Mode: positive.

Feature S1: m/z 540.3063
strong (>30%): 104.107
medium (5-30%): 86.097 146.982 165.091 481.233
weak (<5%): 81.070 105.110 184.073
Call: Tentatively the lipid LPC 18:3 (C26H48NO7P, [M+Na]+). Eluted at 281 s.
Fragment ions: m/z 86.097 C5H12N+; m/z 104.107 C5H14NO+; m/z 146.982 C2H5NaO4P+; m/z 165.091 C10H13O2+; m/z 481.233 C23H39NaO7P+ (loss of C3H9N)

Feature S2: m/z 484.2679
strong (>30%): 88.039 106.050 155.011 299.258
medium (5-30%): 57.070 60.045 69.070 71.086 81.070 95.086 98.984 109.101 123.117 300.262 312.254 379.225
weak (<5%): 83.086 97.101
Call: Tentatively the lipid LPS 15:0 (C21H42NO9P, [M+H]+). Eluted at 281 s.
Fragment ions: m/z 57.070 C4H9+; m/z 60.045 C2H6NO+; m/z 69.070 C5H9+; m/z 71.086 C5H11+; m/z 81.070 C6H9+; m/z 83.086 C6H11+; m/z 88.039 C3H6NO2+; m/z 95.086 C7H11+; m/z 97.101 C7H13+; m/z 98.984 H4O4P+; m/z 106.050 C3H8NO3+; m/z 109.101 C8H13+; m/z 123.117 C9H15+; m/z 155.011 C3H8O5P+; m/z 299.258 C18H35O3+ (loss of C3H8NO6P); m/z 312.254 C18H34NO3+ (loss of C3H9O6P); m/z 379.225 C18H36O6P+ (loss of C3H7NO3)

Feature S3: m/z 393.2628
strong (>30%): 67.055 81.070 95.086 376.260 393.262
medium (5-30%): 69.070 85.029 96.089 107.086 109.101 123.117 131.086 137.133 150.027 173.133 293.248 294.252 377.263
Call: Ion formula probably C21H38NaO5+. This ion alone may not settle the call. Eluted at 281 s.
Fragment ions: m/z 67.055 C5H7+; m/z 69.070 C5H9+; m/z 81.070 C6H9+; m/z 85.029 C4H5O2+; m/z 95.086 C7H11+; m/z 107.086 C8H11+; m/z 109.101 C8H13+; m/z 123.117 C9H15+; m/z 131.086 C10H11+; m/z 137.133 C10H17+; m/z 173.133 C13H17+; m/z 293.248 C19H33O2+ (loss of C2H5NaO3); m/z 393.262 precursor

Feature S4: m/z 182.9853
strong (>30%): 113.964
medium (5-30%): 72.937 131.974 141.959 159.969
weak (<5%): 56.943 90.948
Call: Likely inorganic or metal-containing ion. Eluted at 282 s.

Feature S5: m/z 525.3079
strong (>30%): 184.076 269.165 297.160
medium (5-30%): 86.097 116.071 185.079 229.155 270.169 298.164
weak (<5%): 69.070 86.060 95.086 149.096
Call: Fragments with one fitting formula: 116.071 C5H10NO2+, 86.097 C5H12N+. Candidate ion formulas, none certain: C29H41N4O5+ (94% of fragment height). Eluted at 282 s.

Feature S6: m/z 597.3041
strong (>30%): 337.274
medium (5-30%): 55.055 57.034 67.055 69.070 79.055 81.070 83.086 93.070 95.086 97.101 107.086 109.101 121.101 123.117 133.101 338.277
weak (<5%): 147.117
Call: Tentatively the lipid LPI 18:2 (C27H49O12P, [M+H]+). Eluted at 283 s.
Fragment ions: m/z 55.055 C4H7+; m/z 57.034 C3H5O+; m/z 67.055 C5H7+; m/z 69.070 C5H9+; m/z 79.055 C6H7+; m/z 81.070 C6H9+; m/z 83.086 C6H11+; m/z 93.070 C7H9+; m/z 95.086 C7H11+; m/z 97.101 C7H13+; m/z 107.086 C8H11+; m/z 109.101 C8H13+; m/z 121.101 C9H13+; m/z 123.117 C9H15+; m/z 133.101 C10H13+; m/z 147.117 C11H15+; m/z 337.274 C21H37O3+

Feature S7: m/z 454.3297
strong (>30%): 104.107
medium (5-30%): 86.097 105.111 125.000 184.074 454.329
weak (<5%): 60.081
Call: Likely the lipid LPC O-14:0 (C22H48NO6P, [M+H]+). Eluted at 283 s.
Fragment ions: m/z 60.081 C3H10N+; m/z 86.097 C5H12N+; m/z 104.107 C5H14NO+; m/z 125.000 C2H6O4P+; m/z 184.074 C5H15NO4P+; m/z 454.329 precursor

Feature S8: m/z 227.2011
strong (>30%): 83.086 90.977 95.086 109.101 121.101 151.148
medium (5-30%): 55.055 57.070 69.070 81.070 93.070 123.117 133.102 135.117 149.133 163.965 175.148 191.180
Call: C14H27O2+; most likely C14H26O2 as [M+H]+. No structure assigned. Eluted at 284 s.
Fragment ions: m/z 55.055 C4H7+ (loss of C10H20O2); m/z 57.070 C4H9+ (loss of C10H18O2); m/z 69.070 C5H9+ (loss of C9H18O2); m/z 81.070 C6H9+ (loss of C8H18O2); m/z 83.086 C6H11+ (loss of C8H16O2); m/z 93.070 C7H9+ (loss of C7H18O2); m/z 95.086 C7H11+ (loss of C7H16O2); m/z 109.101 C8H13+ (loss of C6H14O2); m/z 121.101 C9H13+ (loss of C5H14O2); m/z 123.117 C9H15+ (loss of C5H12O2); m/z 149.133 C11H17+ (loss of C3H10O2); m/z 151.148 C11H19+ (loss of C3H8O2); m/z 175.148 C13H19+ (loss of CH8O2); m/z 191.180 C14H23+ (loss of 2 H2O)

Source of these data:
Sample origin: Mus musculus
Acquired on: Q Exactive
Run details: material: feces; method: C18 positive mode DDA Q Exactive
Study: Maternal Infant Mouse Antibiotics
